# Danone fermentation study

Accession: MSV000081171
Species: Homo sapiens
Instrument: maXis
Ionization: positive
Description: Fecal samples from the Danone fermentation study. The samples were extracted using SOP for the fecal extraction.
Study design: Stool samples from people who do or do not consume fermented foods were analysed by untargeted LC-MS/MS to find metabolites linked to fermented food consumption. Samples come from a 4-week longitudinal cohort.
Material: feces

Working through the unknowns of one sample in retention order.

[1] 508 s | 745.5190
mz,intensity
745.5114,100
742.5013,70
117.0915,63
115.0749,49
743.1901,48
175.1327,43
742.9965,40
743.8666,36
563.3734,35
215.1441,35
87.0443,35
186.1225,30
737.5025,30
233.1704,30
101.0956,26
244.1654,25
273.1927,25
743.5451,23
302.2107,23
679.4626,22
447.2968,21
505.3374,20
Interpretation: By mass alone: 117.0915 C6H13O2+, 87.0443 C4H7O2+. No formula scored well. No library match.

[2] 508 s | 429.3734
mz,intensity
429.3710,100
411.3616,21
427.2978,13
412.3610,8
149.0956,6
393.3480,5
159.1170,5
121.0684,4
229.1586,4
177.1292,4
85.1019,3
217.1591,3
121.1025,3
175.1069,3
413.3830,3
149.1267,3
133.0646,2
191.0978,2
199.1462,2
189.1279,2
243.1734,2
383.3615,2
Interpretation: Composition C29H49O2+; not identified further.

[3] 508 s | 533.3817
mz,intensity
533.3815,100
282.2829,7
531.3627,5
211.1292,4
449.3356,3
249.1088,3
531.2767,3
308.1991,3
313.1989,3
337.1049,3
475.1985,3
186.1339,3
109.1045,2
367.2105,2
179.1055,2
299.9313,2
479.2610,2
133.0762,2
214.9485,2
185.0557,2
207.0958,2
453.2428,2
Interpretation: By mass alone: 133.0762 C8H9N2+. No formula scored well. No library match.

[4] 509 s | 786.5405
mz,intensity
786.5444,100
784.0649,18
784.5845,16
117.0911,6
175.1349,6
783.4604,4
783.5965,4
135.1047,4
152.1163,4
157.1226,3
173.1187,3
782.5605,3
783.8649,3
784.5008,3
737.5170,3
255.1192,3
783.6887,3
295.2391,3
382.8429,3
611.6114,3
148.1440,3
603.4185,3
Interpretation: Ion formula probably C46H77NO7P+. This scan alone may not settle the call.

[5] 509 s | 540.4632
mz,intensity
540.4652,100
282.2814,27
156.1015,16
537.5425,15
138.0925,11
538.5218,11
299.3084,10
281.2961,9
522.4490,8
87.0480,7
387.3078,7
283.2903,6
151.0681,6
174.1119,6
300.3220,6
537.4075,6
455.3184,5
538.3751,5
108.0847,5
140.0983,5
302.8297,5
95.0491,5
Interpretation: Ion formula probably C32H62NO5+. This scan alone may not settle the call.

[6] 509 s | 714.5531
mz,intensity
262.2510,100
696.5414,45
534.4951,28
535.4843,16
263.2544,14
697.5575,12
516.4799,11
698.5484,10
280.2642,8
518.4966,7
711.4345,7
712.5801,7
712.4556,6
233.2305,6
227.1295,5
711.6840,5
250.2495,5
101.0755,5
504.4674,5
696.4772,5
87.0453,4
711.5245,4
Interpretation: Tentatively the lipid HexCer 34:2;O3 (C40H75NO9, [M+H]+). This scan alone may not settle the call. (p = 0.69).
Peak formulas, by exact mass: 262.2510: C18H32N+ | 280.2642: C18H34NO+ | 535.4843: C38H63O+ | 696.5414: C40H74NO8+ (loss of H2O)

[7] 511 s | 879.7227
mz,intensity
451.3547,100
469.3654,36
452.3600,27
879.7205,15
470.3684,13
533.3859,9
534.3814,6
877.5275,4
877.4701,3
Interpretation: Ion formula probably C58H96NaO4+. Class: Steroids and steroid derivatives. (p = 0.88)

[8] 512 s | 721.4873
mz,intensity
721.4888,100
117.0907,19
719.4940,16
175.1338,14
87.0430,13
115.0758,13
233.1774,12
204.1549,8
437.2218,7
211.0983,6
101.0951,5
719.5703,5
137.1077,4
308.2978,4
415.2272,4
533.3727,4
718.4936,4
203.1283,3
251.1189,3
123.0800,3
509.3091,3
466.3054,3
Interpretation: Ion formula probably C39H70NaO10+. This scan alone may not settle the call.

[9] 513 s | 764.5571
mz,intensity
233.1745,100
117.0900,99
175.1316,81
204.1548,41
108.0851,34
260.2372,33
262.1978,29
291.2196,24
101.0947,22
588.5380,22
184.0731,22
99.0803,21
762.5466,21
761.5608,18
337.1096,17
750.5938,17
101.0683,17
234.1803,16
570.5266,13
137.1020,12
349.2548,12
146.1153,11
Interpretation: Ion formula probably C44H79NO7P+. This scan alone may not settle the call.

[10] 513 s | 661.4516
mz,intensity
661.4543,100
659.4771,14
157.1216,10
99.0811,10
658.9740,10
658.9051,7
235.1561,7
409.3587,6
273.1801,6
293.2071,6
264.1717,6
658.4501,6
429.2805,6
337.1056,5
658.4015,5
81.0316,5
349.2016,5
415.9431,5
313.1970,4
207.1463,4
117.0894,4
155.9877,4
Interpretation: By mass alone: 99.0811 C6H11O+. No formula scored well. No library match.

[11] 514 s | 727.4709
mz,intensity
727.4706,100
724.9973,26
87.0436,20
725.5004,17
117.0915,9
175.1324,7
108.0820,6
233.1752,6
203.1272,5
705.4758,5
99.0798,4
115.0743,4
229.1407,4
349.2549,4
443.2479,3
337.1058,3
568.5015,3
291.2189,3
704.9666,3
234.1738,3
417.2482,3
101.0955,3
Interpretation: By mass alone: 117.0915 C6H13O2+, 87.0436 C4H7O2+. No formula scored well. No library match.

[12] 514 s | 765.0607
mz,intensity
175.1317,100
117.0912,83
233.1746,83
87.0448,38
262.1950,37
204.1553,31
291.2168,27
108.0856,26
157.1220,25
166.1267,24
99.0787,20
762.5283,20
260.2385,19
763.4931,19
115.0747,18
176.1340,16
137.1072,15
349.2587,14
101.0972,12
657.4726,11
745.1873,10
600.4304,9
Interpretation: By mass alone: 137.1072 C8H13N2+, 117.0912 C6H13O2+, 87.0448 C4H7O2+. No formula scored well. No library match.

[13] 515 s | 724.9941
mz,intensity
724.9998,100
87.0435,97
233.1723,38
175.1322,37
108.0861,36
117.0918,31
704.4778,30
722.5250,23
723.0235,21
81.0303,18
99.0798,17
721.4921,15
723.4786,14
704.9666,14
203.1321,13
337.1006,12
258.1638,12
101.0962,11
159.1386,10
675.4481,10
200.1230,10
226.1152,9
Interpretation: By mass alone: 159.1386 C9H19O2+, 117.0918 C6H13O2+, 101.0962 C6H13O+, 87.0435 C4H7O2+. No formula scored well. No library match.

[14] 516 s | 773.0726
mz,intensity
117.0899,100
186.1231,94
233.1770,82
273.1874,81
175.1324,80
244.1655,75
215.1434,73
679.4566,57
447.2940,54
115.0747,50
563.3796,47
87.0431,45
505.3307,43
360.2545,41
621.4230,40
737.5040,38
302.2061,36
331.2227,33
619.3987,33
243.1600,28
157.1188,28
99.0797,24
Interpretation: By mass alone: 87.0431 C4H7O2+. No formula scored well. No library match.

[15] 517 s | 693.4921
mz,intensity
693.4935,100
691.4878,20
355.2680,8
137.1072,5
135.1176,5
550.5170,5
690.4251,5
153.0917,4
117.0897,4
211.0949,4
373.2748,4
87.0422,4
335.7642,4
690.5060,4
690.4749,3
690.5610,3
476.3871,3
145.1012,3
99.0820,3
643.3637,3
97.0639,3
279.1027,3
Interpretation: By mass alone: 153.0917 C9H13O2+, 145.1012 C11H13+, 137.1072 C8H13N2+, 135.1176 C10H15+. No formula scored well. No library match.

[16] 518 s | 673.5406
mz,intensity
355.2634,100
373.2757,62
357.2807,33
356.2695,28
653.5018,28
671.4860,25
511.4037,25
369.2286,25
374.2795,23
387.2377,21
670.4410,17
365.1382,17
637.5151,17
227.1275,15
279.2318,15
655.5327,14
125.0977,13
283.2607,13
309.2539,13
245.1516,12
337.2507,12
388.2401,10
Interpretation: Composition C42H73O6+; not identified further. This scan alone may not settle the call.

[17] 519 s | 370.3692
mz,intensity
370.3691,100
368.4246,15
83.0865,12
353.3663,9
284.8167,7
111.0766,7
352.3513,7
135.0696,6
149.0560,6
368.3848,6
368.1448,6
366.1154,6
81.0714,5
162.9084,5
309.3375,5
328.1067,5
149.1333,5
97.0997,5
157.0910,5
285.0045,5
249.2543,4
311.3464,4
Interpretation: Ion formula probably C23H48NO2+. This scan alone may not settle the call.

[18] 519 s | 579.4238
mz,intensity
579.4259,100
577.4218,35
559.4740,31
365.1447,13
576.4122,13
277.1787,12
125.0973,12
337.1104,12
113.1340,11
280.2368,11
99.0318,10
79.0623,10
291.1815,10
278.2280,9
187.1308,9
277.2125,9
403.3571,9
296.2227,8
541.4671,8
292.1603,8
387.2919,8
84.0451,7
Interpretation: By mass alone: 84.0451 C4H6NO+. No formula scored well. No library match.

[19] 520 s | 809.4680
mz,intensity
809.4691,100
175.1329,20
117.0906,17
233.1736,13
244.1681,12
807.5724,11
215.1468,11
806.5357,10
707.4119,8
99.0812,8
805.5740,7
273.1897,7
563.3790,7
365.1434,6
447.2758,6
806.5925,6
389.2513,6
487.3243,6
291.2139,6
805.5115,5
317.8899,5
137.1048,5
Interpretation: Ion formula probably C43H69O14+.

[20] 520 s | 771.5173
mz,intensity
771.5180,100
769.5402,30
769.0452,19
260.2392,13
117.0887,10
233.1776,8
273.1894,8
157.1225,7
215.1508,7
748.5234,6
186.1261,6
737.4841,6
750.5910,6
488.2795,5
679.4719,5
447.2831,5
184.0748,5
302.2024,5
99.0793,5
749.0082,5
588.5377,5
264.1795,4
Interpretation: By mass alone: 157.1225 C9H17O2+. No formula scored well. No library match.

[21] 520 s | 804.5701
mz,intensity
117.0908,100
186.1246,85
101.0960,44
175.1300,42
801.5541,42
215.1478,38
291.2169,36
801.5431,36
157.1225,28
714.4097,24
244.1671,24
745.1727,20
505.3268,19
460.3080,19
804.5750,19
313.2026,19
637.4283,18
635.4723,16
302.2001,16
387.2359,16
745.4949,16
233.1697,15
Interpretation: Precursor loses C3H9N to 745.4949. By mass alone: 157.1225 C9H17O2+. No formula scored well. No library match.

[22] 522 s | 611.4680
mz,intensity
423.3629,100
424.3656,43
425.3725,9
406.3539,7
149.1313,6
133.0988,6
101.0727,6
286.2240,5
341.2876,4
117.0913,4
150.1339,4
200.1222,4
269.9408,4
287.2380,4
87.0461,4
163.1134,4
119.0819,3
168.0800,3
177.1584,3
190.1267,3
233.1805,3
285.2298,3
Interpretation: C39H63O5+; most likely C39H62O5 as [M+H]+. No structure assigned. Class: Prenol lipids. This scan alone may not settle the call. (p = 0.81).
Peak formulas, by exact mass: 117.0913: C6H13O2+ | 423.3629: C30H47O+
